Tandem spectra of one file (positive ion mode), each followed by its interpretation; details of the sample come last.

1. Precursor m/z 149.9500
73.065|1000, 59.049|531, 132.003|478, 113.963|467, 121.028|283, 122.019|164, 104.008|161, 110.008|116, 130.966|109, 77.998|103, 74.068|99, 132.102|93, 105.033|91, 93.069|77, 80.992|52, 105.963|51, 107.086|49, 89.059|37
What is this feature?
No formula scored well. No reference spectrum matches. RT 14.8 min.

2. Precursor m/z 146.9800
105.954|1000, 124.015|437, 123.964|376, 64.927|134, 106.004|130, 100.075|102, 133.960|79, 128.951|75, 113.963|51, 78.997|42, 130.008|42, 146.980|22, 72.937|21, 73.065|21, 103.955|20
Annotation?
Reads as inorganic or metal-containing ion. A better scan would help confirm this. RT 14.7 min.

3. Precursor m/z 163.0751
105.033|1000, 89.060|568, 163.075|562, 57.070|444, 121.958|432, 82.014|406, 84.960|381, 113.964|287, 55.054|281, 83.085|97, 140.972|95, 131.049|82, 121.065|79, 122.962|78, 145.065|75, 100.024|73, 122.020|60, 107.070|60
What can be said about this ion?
Ion formula C10H11O2+; adduct and structure open. A better scan would help confirm this. RT 14.6 min.

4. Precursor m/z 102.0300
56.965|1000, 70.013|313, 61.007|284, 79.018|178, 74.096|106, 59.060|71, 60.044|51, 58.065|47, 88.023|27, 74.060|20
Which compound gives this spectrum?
No formula scored well. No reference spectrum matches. RT 14.6 min.

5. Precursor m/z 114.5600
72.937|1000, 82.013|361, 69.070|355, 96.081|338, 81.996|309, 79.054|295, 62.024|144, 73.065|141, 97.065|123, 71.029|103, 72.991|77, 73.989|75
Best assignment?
No formula scored well. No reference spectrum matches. RT 14.7 min.

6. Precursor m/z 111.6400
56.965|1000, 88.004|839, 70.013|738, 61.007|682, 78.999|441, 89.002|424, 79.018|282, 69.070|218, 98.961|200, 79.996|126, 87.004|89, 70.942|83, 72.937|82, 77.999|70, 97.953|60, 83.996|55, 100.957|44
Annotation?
No formula scored well. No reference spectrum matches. RT 14.7 min.

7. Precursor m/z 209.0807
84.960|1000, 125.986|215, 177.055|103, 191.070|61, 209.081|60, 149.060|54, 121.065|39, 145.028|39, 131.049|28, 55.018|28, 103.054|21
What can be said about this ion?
Ion formula C11H13O4+; adduct and structure open. A better scan would help confirm this. Much of the strong signal is not assigned to this ion. RT 14.8 min.

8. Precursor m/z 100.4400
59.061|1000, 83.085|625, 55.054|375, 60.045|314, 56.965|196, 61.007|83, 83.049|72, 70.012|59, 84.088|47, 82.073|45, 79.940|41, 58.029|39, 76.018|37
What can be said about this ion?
No formula scored well. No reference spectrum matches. RT 14.6 min.

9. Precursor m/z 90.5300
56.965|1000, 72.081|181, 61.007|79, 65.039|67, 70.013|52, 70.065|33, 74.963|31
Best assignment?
No formula scored well. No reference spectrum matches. RT 14.8 min.

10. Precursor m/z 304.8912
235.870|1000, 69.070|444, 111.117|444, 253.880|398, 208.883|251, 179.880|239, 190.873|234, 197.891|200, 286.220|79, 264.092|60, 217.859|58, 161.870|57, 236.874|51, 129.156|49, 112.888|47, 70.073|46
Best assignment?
Reads as inorganic or metal-containing ion. RT 14.7 min.

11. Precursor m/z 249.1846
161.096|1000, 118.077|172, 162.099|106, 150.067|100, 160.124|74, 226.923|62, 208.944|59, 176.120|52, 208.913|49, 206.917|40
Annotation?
Ion C16H25O2+, likely [M+H]+ of C16H24O2; structure open. Class: Organooxygen compounds. RT 14.6 min.
Assigned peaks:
  161.096 = C11H13O+
  150.067 = C9H10O2+•
  118.077 = C9H10+•

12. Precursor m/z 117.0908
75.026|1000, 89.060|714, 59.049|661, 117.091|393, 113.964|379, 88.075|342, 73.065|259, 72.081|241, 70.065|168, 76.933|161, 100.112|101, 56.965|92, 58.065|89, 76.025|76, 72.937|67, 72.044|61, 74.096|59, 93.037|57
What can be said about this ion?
The ion at 59.049 would be the monomer if this is a proton-bound dimer. Neutral losses: C2H4 to 89.060. Low-mass fragments fit 89.060 C4H9O2+, 88.075 C4H10NO+, 72.081 C4H10N+, 72.044 C3H6NO+, 70.065 C4H8N+, 59.049 C3H7O+, 58.065 C3H8N+. No formula scored well. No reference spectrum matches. RT 14.8 min.

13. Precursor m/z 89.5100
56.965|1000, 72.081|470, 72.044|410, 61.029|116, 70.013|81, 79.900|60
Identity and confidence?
No formula scored well. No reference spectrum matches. RT 14.9 min.

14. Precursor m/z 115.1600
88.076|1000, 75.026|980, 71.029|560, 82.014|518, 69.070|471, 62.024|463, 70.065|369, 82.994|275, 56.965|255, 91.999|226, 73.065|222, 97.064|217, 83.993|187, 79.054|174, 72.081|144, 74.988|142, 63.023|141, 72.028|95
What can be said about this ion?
No formula scored well. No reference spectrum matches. RT 14.6 min.

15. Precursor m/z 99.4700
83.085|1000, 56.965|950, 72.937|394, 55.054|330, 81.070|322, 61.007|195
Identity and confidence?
No formula scored well. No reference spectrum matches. RT 14.6 min.

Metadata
The study covers: Bacteria, Fungi
MS platform: Q Exactive Plus
This injection: extract: 50% methanol soak; material: wood shavings extract; method: reverse phase LC-MS/MS, Q Exactive Plus
Dataset: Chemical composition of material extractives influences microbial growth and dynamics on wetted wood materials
